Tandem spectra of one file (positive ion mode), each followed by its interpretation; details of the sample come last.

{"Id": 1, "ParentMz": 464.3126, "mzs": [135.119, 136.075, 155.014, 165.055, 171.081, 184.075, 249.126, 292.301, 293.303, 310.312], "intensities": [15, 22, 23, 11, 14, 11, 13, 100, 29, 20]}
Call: Tentative composition C23H47NO6P+. Observed at 233 s.
Fragment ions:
- 310.312 = C20H40NO+
- 292.301 = C20H38N+
- 249.126 = C11H22O4P+
- 184.075 = C12H10NO+
- 171.081 = C12H11O+
- 165.055 = C9H9O3+
- 136.075 = C8H10NO+

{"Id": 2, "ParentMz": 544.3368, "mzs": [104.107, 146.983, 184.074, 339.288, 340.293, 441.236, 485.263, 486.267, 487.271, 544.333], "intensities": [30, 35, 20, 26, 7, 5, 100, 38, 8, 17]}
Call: C26H52NNaO7P+; most likely C26H52NO7P as [M+Na]+. No structure assigned. Observed at 225 s.
Fragment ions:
- 544.333 = C26H52NNaO7P+ precursor
- 485.263 = C23H43NaO7P+
- 441.236 = C21H39NaO6P+
- 146.983 = C2H5NaO4P+
- 104.107 = C5H14NO+

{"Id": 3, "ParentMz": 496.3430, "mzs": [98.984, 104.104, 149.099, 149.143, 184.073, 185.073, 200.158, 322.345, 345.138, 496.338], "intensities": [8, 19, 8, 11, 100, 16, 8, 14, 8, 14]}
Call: Ion formula C24H51NO7P+; adduct and structure open. This scan alone may not settle the call. Observed at 315 s.
Fragment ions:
- 496.338 = C24H51NO7P+ precursor
- 184.073 = C5H15NO4P+
- 98.984 = H4O4P+

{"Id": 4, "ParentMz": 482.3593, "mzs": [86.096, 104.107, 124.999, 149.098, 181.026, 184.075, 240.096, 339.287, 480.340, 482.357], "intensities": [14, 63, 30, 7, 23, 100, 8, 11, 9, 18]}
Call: Probably LPC O-16:0, C24H52NO6P, as [M+H]+. Observed at 225 s.
Fragment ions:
- 482.357 = C24H53NO6P+ precursor
- 181.026 = C5H10O5P+
- 124.999 = C2H6O4P+
- 104.107 = C5H14NO+
- 86.096 = C5H12N+

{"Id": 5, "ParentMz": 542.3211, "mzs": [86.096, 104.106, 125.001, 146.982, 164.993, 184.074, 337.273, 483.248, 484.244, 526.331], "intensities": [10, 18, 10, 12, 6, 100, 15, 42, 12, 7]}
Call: Tentative composition C26H50NNaO7P+. Likely class: Glycerophospholipids. Observed at 204 s.
Fragment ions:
- 484.244 = C22H40NNaO7P+
- 483.248 = C23H41NaO7P+
- 164.993 = C2H7NaO5P+
- 146.982 = C2H5NaO4P+
- 86.096 = C5H12N+

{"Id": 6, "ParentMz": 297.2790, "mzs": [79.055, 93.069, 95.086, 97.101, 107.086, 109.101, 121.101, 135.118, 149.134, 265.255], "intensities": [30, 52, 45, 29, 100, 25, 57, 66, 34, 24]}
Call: Probably FA 18:1 methyl ester, C19H36O2, as [M+H]+. This scan alone may not settle the call. Observed at 343 s.
Fragment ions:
- 265.255 = C18H33O+
- 135.118 = C10H15+
- 121.101 = C9H13+
- 109.101 = C8H13+
- 107.086 = C8H11+
- 97.101 = C7H13+
- 95.086 = C7H11+
- 93.069 = C7H9+
- 79.055 = C6H7+

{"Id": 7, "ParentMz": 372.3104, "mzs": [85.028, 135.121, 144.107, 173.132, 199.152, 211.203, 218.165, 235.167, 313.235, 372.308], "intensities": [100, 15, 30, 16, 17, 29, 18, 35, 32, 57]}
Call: By mass alone: 85.028 C4H5O2+. Formula: undetermined. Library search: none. Observed at 219 s.

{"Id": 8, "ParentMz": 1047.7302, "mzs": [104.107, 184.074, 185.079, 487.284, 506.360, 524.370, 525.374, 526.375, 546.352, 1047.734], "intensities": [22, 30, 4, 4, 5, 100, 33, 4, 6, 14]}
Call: Ion formula C52H109N2O14P2+; adduct and structure open. Much of the strong signal is not assigned to this ion. Observed at 258 s.

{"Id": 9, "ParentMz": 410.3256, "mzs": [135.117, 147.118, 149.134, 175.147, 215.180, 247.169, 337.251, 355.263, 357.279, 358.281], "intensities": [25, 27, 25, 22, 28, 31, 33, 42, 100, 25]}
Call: Likely Deoxycholic acid, CC(CCC(=O)O)C1CCC2C3CCC4CC(O)CCC4(C)C3CC(O)C12C or a close isomer (C24H40O4, [M+NH4]+). Observed at 202 s.
Fragment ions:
- 357.279 = C24H37O2+
- 215.180 = C16H23+
- 175.147 = C13H19+
- 147.118 = C11H15+
- 135.117 = C10H15+
Possible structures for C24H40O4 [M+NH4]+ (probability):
- Deoxycholic acid, CC(CCC(=O)O)C1CCC2C3CCC4CC(O)CCC4(C)C3CC(O)C12C, p=0.14
- Hyodeoxycholic acid, CC(CCC(=O)O)C1CCC2C3CC(O)C4CC(O)CCC4(C)C3CCC12C, p=0.11
- ChenoDeoxyCholic acid, CC(CCC(=O)O)C1CCC2C3C(O)CC4CC(O)CCC4(C)C3CCC12C, p=0.07
- CC1CCC2(C)C(C1)CC(O)C1C3CCC(C(C)CCC(=O)O)C3C(O)CC12, p=0.06
- CC(CCC(=O)O)C1CCC2C3CCC4CC(O)CCC4(C)C3C(O)CC12C, p=0.04
- none of these, p=0.58

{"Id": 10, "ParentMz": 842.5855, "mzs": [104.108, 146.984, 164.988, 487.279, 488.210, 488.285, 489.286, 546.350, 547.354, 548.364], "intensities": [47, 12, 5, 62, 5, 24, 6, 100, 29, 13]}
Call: Tentative composition C46H85NO10P+. This scan alone may not settle the call. Observed at 260 s.

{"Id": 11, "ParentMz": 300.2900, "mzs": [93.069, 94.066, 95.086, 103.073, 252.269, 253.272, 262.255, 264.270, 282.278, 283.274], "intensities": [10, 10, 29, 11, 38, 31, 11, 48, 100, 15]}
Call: Tentatively the lipid SPB 18:1;O2 (C18H37NO2, [M+H]+). Observed at 212 s.
Fragment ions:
- 282.278 = C18H36NO+
- 264.270 = C18H34N+
- 252.269 = C17H34N+
- 95.086 = C7H11+
- 94.066 = C6H8N+
- 93.069 = C7H9+

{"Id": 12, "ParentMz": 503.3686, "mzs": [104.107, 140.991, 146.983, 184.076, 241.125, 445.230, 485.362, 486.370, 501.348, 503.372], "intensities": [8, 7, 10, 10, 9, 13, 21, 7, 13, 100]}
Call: Losses from the precursor: H2O to 485.362. By mass alone: 104.107 C5H14NO+. Commonly read as 104.107 (choline), though other structures fit. Formula: undetermined. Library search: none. Observed at 204 s.

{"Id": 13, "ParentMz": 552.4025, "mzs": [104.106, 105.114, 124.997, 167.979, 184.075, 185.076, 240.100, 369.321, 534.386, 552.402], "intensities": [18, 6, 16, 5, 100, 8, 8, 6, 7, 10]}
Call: Tentatively the lipid LPC 20:0 (C28H58NO7P, [M+H]+). This scan alone may not settle the call. Observed at 307 s.
Fragment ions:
- 552.402 = C28H59NO7P+ precursor
- 240.100 = C8H19NO5P+
- 184.075 = C12H10NO+

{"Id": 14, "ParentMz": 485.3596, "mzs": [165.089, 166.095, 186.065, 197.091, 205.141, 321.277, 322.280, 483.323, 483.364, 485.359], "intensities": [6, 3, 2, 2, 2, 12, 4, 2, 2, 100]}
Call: Tentative composition C29H50NaO4+. This ion alone may not settle the call. Observed at 333 s.
Fragment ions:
- 485.359 = C29H50NaO4+ precursor
- 321.277 = C19H38NaO2+
- 186.065 = C10H11NaO2+•
- 165.089 = C8H14NaO2+

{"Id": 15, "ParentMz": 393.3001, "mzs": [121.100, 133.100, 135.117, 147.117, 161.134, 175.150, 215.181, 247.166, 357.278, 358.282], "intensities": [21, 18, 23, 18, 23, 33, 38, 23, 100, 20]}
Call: [M+H]+ of C24H40O4; a weak lead is Deoxycholic acid, CC(CCC(=O)O)C1CCC2C3CCC4CC(O)CCC4(C)C3CC(O)C12C or something close to it. Observed at 200 s.
Fragment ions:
- 357.278 = C24H37O2+
- 215.181 = C16H23+
- 161.134 = C12H17+
- 147.117 = C11H15+
- 135.117 = C10H15+
- 121.100 = C9H13+
Possible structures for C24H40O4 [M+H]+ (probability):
- Deoxycholic acid, CC(CCC(=O)O)C1CCC2C3CCC4CC(O)CCC4(C)C3CC(O)C12C, p=0.37
- Hyodeoxycholic acid, CC(CCC(=O)O)C1CCC2C3CC(O)C4CC(O)CCC4(C)C3CCC12C, p=0.11
- ChenoDeoxyCholic acid, CC(CCC(=O)O)C1CCC2C3C(O)CC4CC(O)CCC4(C)C3CCC12C, p=0.11
- CC(CCC(=O)O)C1CCC2C3CCC4CC(O)CCC4(C)C3C(O)CC12C, p=0.04
- none of these, p=0.37

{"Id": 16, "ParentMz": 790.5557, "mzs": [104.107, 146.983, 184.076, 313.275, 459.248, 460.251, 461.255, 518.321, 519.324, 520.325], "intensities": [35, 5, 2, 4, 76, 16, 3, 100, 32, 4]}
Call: Tentatively the lipid PC 34:2;O2 (C42H80NO10P, [M+H]+). This scan alone may not settle the call. Observed at 218 s.
Fragment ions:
- 104.107 = C5H14NO+

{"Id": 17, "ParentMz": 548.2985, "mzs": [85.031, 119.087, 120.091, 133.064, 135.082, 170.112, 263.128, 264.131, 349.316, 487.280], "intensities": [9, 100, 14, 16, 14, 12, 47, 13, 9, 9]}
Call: By mass alone: 135.082 C9H11O+, 119.087 C9H11+. Formula: undetermined. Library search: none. Observed at 348 s.

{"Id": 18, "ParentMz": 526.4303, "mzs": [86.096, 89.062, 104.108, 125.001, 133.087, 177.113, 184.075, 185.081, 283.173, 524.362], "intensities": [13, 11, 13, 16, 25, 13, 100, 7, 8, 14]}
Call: By mass alone: 133.087 C6H13O3+, 86.096 C5H12N+. Commonly read as 133.087 (polyethylene glycol unit), though other structures fit. Formula: undetermined. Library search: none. Observed at 295 s.

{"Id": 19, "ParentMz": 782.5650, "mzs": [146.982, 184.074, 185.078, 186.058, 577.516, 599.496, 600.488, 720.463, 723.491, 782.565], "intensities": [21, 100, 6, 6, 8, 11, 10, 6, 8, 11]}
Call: Tentative composition C42H82NNaO8P+. Observed at 342 s.
Fragment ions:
- 782.565 = C42H82NNaO8P+ precursor
- 723.491 = C39H73NaO8P+
- 146.982 = C2H5NaO4P+

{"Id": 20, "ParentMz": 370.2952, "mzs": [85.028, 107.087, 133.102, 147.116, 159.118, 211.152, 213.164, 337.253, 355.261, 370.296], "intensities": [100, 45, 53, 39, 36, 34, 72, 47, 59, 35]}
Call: Tentative composition C21H40NO4+. Observed at 197 s.

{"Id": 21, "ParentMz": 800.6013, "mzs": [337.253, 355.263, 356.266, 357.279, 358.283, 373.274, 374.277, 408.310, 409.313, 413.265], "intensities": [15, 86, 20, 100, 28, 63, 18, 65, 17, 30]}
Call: Tentative composition C48H82NO8+. Observed at 195 s.
Fragment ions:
- 408.310 = C24H42NO4+
- 373.274 = C24H37O3+
- 357.279 = C24H37O2+
- 355.263 = C24H35O2+
- 337.253 = C24H33O+

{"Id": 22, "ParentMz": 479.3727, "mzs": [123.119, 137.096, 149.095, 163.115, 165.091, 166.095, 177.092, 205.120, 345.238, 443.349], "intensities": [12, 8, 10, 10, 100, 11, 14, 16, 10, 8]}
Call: C29H51O5+; most likely C29H50O5 as [M+H]+. No structure assigned. This scan alone may not settle the call. Observed at 276 s.
Fragment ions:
- 177.092 = C11H13O2+
- 165.091 = C10H13O2+
- 137.096 = C9H13O+
Possible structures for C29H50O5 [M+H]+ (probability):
- Cc1c(C)c2c(c(C)c1O)CCC(C)(CCCC(C)CCCC(C)(O)CCC(O)C(C)(C)O)O2, p=0.17
- Cc1c(C)c2c(c(C)c1O)CCC(C)(CCCC(CO)CCCC(CO)CCCC(C)CO)O2, p=0.07
- CCC(O)C(O)CCC(C)(O)CCCC(C)CCCC1(C)CCc2c(C)c(O)c(C)c(C)c2O1, p=0.05
- none of these, p=0.71

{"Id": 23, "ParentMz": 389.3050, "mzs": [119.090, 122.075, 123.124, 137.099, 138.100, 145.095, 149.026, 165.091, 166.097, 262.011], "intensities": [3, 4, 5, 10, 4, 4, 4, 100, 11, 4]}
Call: C25H41O3+; most likely C25H40O3 as [M+H]+. No structure assigned. This scan alone may not settle the call. Observed at 343 s.
Fragment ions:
- 165.091 = C10H13O2+
Possible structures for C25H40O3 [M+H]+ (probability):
- CC(=O)C(C)CCCC(C)CCCC1(C)CCc2c(C)c(O)c(C)c(C)c2O1, p=0.36
- CCCCCCCCCCC1(C)CCc2c(C)c(OC(C)=O)c(C)c(C)c2O1, p=0.04
- none of these, p=0.60

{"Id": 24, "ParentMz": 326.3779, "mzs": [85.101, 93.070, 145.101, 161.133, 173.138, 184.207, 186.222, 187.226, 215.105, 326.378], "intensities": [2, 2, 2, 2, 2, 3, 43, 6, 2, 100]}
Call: [M]+ of C22H48N; a weak lead is Didecyl-dimethylammonium, CCCCCCCCCC[N+](C)(C)CCCCCCCCCC or something close to it. Observed at 334 s.
Fragment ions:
- 326.378 = C22H48N+ precursor
- 186.222 = C12H28N+
- 184.207 = C12H26N+
Possible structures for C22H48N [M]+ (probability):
- Didecyl-dimethylammonium, CCCCCCCCCC[N+](C)(C)CCCCCCCCCC, p=0.58
- none of these, p=0.42

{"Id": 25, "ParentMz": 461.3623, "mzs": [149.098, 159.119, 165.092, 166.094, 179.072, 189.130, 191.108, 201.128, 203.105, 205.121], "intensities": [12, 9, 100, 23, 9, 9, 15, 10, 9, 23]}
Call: C29H49O4+; most likely C29H48O4 as [M+H]+. No structure assigned. Observed at 276 s.
Fragment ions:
- 205.121 = C13H17O2+
- 201.128 = C14H17O+
- 191.108 = C12H15O2+
- 179.072 = C10H11O3+
- 165.092 = C10H13O2+
Possible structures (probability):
- 13'-carboxy-alpha-tocopherol, Cc1c(C)c2c(c(C)c1O)CCC(C)(CCCC(C)CCCC(C)CCCC(C)C(=O)O)O2 as [M+H]+, p=0.40
- Cc1c(C)c2c(c(C)c1O)CCC(C)(CCCC(C)CCCC(C)(O)CCC(O)C(C)(C)O)O2 as [M+H-H2O]+, p=0.04
- none of these, p=0.56

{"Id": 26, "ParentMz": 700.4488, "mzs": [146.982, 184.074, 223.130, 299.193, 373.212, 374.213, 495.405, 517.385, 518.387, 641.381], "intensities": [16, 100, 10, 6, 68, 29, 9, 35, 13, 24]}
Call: Ion formula C35H68NNaO9P+; adduct and structure open. This scan alone may not settle the call. Observed at 325 s.
Fragment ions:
- 641.381 = C32H59NaO9P+
- 373.212 = C17H35NaO5P+
- 223.130 = C11H20NaO3+
- 146.982 = C2H5NaO4P+

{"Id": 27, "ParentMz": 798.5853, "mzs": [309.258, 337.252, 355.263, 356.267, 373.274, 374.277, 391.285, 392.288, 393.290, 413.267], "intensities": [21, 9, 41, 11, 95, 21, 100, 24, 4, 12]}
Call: Tentative composition C48H80NO8+. This ion alone may not settle the call. Observed at 176 s.
Fragment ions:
- 391.285 = C24H39O4+
- 373.274 = C24H37O3+
- 355.263 = C24H35O2+
- 337.252 = C24H33O+
- 309.258 = C23H33+

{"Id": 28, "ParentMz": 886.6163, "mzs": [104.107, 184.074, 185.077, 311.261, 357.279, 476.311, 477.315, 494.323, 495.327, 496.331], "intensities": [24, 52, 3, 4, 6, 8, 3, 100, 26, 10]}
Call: Tentative composition C48H89NO11P+. This scan alone may not settle the call. Observed at 195 s.
Fragment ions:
- 494.323 = C24H49NO7P+
- 357.279 = C24H37O2+
- 184.074 = C5H15NO4P+
- 104.107 = C5H14NO+

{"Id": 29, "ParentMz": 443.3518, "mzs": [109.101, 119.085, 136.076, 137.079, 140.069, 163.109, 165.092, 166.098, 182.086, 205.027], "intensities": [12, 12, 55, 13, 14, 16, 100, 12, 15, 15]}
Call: Ion formula C29H47O3+; adduct and structure open. Observed at 276 s.

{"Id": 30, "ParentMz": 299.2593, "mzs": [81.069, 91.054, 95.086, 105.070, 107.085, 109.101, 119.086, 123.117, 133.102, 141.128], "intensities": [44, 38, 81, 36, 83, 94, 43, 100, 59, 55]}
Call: Tentatively 10-Oxooctadecanoic acid, CCCCCCCCC(=O)CCCCCCCCC(=O)O (C18H34O3, [M+H]+). Observed at 282 s.
Fragment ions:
- 141.128 = C9H17O+
- 133.102 = C10H13+
- 123.117 = C9H15+
- 119.086 = C9H11+
- 109.101 = C8H13+
- 105.070 = C8H9+
- 95.086 = C7H11+
- 91.054 = C7H7+
- 81.069 = C6H9+
Possible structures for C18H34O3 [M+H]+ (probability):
- 10-Oxooctadecanoic acid, CCCCCCCCC(=O)CCCCCCCCC(=O)O, p=0.62
- none of these, p=0.38

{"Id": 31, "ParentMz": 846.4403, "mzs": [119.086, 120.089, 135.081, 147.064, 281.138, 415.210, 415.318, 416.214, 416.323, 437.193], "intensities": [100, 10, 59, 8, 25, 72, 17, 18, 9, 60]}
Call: Tentative composition C48H64NO12+. This ion alone may not settle the call. Observed at 185 s.
Fragment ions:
- 437.193 = C33H25O+
- 415.210 = C24H31O6+
- 281.138 = C15H21O5+
- 135.081 = C9H11O+
- 119.086 = C9H11+

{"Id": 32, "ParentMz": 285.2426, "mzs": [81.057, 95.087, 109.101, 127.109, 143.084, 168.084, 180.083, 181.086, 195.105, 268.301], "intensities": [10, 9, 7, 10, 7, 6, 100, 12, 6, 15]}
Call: Tentative composition C17H33O3+. The call may need more than this one scan. Much of the strong signal is not assigned to this ion. Observed at 259 s.

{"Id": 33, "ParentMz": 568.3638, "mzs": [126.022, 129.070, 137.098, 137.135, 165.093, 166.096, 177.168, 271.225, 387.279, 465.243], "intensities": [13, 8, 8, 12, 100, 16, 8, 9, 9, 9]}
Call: Tentative composition C31H54NO6S+. This scan alone may not settle the call. Observed at 241 s.
Fragment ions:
- 165.093 = C10H13O2+
- 129.070 = C10H9+
- 126.022 = C2H8NO3S+

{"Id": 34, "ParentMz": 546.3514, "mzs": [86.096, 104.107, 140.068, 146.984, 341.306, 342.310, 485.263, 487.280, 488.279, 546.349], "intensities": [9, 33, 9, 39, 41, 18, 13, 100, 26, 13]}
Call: Tentatively the lipid LPC 18:0 (C26H54NO7P, [M+Na]+). Observed at 251 s.
Fragment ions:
- 546.349 = C26H54NNaO7P+ precursor
- 488.279 = C22H44NNaO7P+
- 487.280 = C23H45NaO7P+
- 341.306 = C21H41O3+
- 146.984 = C4H4O4P+
- 140.068 = C5H11NNaO2+
- 104.107 = C5H14NO+
- 86.096 = C5H12N+

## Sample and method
Sample origin: Mus musculus
MS platform: impact
Material: feces
Genotype: ApoE knockout
Title: ApoE-Knockout Mice Hypoxia Antibiotics
Accession: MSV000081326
